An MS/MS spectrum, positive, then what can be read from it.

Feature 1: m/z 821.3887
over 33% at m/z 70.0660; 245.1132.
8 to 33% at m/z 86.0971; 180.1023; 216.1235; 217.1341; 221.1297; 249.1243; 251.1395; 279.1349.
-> Tentative composition C37H57N8O11S+. The call may need more than this one scan. Confidence 0.54. Retention 4.5 min.
Annotated peaks: 70.0660 = C4H8N+; 86.0971 = C5H12N+; 216.1235 = C10H18NO4+; 217.1341 = C13H17N2O+; 245.1132 = C10H17N2O5+

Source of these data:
Source: Bacteroides thetaiotaomicron
Instrument: Q Exactive
Method: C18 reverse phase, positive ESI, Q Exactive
Strain: VPI-5482
Extract: methanol-water 1:1
Time: 24 h
Treatment: no chemical mixture (control)
Data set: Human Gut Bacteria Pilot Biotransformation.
Tags: biotransformation, hamburger
